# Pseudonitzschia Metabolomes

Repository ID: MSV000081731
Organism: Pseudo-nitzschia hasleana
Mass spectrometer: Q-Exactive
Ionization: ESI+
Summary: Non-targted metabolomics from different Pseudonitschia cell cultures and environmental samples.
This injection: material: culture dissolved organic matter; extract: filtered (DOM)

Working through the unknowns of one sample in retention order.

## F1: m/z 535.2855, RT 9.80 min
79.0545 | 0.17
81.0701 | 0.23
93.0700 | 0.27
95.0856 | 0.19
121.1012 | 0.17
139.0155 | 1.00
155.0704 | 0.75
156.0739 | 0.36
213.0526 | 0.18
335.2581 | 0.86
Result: Tentative formulas, best first: C26H48O7PS+ (94% of fragment height). Fragments with one fitting formula: 155.0704 C8H11O3+, 121.1012 C9H13+, 95.0856 C7H11+, 93.0700 C7H9+, 81.0701 C6H9+, 79.0545 C6H7+.

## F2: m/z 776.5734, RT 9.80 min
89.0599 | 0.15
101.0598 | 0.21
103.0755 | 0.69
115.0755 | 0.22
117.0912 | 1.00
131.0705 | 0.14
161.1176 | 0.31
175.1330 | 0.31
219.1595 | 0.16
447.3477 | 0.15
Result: Likely formula C38H78O14 ([M+NH4]+, ion C38H82NO14+). Estimated probability 0.78.
Peaks: 219.1595 C11H23O4+; 175.1330 C9H19O3+; 161.1176 C8H17O3+; 131.0705 C6H11O3+; 117.0912 C6H13O2+; 115.0755 C6H11O2+; 103.0755 C5H11O2+; 101.0598 C5H9O2+; 89.0599 C4H9O2+
Possible structures for C38H78O14 [M+NH4]+ (probability): 0.13 CCOCC(O)COC(C)COC(C)COC(C)COC(C)COC(C)COC(C)COC(C)COC(C)COC(C)COC(C)COC(C)CO; 0.08 CC(O)COC(C)COC(C)COC(C)COC(C)COC(C)COC(C)COC(C)COC(C)COC(C)COC(C)COC(C)COCCO (in silico); 0.06 CC(CO)OCC(C)OCC(C)OCC(C)OCC(C)OCC(C)OCC(C)OCC(C)OCC(C)OCC(C)OCC(C)OCC(C)OCCO (in silico); 0.73 not listed

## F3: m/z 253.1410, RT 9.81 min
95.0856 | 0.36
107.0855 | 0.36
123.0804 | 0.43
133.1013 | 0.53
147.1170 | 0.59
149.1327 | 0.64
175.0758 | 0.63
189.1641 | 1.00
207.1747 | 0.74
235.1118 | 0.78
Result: Tentative composition C14H21O4+. Estimated probability 0.74.
Peaks: 175.0758 C11H11O2+ loss of C3H10O2; 149.1327 C11H17+ loss of C3H4O4; 147.1170 C11H15+ loss of C3H6O4; 133.1013 C10H13+ loss of C4H8O4; 123.0804 C8H11O+ loss of C6H10O3; 107.0855 C8H11+ loss of C6H10O4; 95.0856 C7H11+ loss of C7H10O4

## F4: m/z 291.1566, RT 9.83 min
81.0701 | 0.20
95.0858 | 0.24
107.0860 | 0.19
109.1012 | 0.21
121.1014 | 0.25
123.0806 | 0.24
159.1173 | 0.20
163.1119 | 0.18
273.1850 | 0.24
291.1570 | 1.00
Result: Tentative composition C15H24NaO4+. Estimated probability 0.54.
Peaks: 291.1570 precursor; 163.1119 C11H15O+ loss of C4H9NaO3; 159.1173 C12H15+ loss of C3H9NaO4; 123.0806 C8H11O+ loss of C7H13NaO3; 121.1014 C9H13+ loss of C6H11NaO4; 109.1012 C8H13+ loss of C7H11NaO4; 107.0860 C8H11+ loss of C7H13NaO4; 95.0858 C7H11+ loss of C8H13NaO4; 81.0701 C6H9+

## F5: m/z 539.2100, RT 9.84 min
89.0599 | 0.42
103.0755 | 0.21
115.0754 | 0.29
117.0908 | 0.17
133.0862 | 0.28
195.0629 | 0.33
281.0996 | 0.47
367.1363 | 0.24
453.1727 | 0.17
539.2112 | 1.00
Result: Composition C24H36NaO12+; not identified further. A better scan would help confirm this. Estimated probability 0.91.
Peaks: 539.2112 precursor; 453.1727 C20H30NaO10+ loss of C4H6O2; 367.1363 C16H24NaO8+ loss of C8H12O4; 281.0996 C12H18NaO6+; 195.0629 C8H12NaO4+; 133.0862 C6H13O3+; 117.0908 C6H13O2+; 115.0754 C6H11O2+; 103.0755 C5H11O2+; 89.0599 C4H9O2+

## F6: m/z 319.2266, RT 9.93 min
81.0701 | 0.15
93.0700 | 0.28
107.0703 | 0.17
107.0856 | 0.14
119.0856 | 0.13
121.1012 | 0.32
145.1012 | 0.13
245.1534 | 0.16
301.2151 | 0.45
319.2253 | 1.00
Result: Composition C20H31O3+; not identified further. Estimated probability 1.00.
Peaks: 319.2253 precursor; 245.1534 C16H21O2+ loss of C4H10O; 145.1012 C11H13+ loss of C9H18O3; 121.1012 C9H13+ loss of C11H18O3; 119.0856 C9H11+; 107.0856 C8H11+; 107.0703 C4H11O3+; 93.0700 C7H9+; 81.0701 C6H9+

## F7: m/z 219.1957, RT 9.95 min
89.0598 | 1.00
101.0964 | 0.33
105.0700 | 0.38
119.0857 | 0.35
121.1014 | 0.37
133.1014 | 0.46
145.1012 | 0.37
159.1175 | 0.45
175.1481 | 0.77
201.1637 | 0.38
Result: Likely formula C12H26O3 ([M+H]+, ion C12H27O3+).

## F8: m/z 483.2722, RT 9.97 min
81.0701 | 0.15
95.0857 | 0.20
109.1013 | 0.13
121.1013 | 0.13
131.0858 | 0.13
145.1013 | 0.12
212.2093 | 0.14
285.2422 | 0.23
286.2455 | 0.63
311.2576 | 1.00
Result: Likely formula C22H43O9P ([M+H]+, ion C22H44O9P+). Estimated probability 0.93.
Peaks: 311.2576 C19H35O3+ loss of C3H9O6P; 285.2422 C17H33O3+ loss of C5H11O6P; 145.1013 C11H13+; 131.0858 C10H11+; 121.1013 C9H13+; 109.1013 C8H13+; 95.0857 C7H11+; 81.0701 C6H9+

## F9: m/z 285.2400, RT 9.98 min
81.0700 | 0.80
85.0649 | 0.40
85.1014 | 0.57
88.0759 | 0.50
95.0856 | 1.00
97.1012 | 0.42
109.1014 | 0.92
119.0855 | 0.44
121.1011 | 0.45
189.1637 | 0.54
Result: Fragments with one fitting formula: 85.1014 C6H13+, 85.0649 C5H9O+, 81.0700 C6H9+.

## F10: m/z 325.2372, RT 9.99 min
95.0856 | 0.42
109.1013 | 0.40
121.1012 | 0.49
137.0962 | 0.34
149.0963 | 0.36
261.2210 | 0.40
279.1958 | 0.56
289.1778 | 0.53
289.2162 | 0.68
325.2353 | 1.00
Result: Neutral losses: 2 H2O to 289.2162, C2H6O to 279.1958, CH2O2 + H2O to 261.2210. Fragments with one fitting formula: 149.0963 C10H13O+, 137.0962 C9H13O+, 121.1012 C9H13+, 109.1013 C8H13+, 95.0856 C7H11+.

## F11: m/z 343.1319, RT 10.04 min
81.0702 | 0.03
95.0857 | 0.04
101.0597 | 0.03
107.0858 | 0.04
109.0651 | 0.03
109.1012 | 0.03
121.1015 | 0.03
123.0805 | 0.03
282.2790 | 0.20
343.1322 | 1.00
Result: Fragments with one fitting formula: 123.0805 C8H11O+, 121.1015 C9H13+, 109.1012 C8H13+, 109.0651 C7H9O+, 107.0858 C8H11+, 101.0597 C5H9O2+, 95.0857 C7H11+, 81.0702 C6H9+.

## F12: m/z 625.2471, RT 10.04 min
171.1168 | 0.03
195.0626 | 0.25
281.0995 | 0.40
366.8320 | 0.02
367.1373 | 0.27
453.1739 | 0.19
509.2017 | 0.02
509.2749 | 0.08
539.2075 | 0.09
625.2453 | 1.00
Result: Tentatively CC1CC(=O)OC(C)CC(=O)OC(C)CC(=O)OC(C)CC(=O)OC(C)CC(=O)OC(C)CC(=O)OC(C)CC(=O)O1 (C28H42O14, [M+Na]+). Estimated probability 0.57.
Peaks: 625.2453 precursor; 453.1739 C20H30NaO10+ loss of C8H12O4; 367.1373 C16H24NaO8+; 281.0995 C12H18NaO6+; 195.0626 C8H12NaO4+; 171.1168 C13H15+
Possible structures for C28H42O14 [M+Na]+ (probability): 0.57 CC1CC(=O)OC(C)CC(=O)OC(C)CC(=O)OC(C)CC(=O)OC(C)CC(=O)OC(C)CC(=O)OC(C)CC(=O)O1; 0.06 CCC1OC(=O)C(CC)OC(=O)C(CC)OC(=O)C(CC)OC(=O)C(CC)OC(=O)C(CC)OC(=O)C(CC)OC1=O; 0.37 not listed

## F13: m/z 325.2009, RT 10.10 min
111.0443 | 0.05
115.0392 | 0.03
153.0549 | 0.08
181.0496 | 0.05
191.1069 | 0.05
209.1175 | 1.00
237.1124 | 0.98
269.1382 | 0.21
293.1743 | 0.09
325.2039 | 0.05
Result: Likely formula C18H28O5 ([M+H]+, ion C18H29O5+). Estimated probability 0.84.
Peaks: 325.2039 precursor; 293.1743 C17H25O4+ loss of CH4O; 269.1382 C14H21O5+ loss of C4H8; 237.1124 C13H17O4+ loss of C5H12O; 209.1175 C12H17O3+ loss of C6H12O2; 191.1069 C12H15O2+ loss of C6H14O3; 181.0496 C9H9O4+ loss of C9H20O; 153.0549 C8H9O3+ loss of C10H20O2; 111.0443 C6H7O2+

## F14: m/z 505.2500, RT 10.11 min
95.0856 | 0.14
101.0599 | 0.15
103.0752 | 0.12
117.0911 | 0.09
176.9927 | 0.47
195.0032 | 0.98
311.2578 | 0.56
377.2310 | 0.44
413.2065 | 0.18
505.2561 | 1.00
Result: Fragments with one fitting formula: 117.0911 C6H13O2+, 103.0752 C5H11O2+, 101.0599 C5H9O2+, 95.0856 C7H11+.

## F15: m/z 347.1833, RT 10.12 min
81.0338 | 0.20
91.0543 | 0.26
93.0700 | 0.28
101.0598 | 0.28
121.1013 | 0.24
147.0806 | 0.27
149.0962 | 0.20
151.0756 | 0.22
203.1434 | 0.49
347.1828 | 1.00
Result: Likely formula C18H28O5 ([M+Na]+, ion C18H28NaO5+). A better scan would help confirm this. Estimated probability 0.72.
Peaks: 347.1828 precursor; 203.1434 C14H19O+ loss of C4H9NaO4; 151.0756 C9H11O2+ loss of C9H17NaO3; 149.0962 C10H13O+ loss of C8H15NaO4; 147.0806 C10H11O+; 121.1013 C9H13+; 101.0598 C5H9O2+; 93.0700 C7H9+; 91.0543 C7H7+; 81.0338 C5H5O+
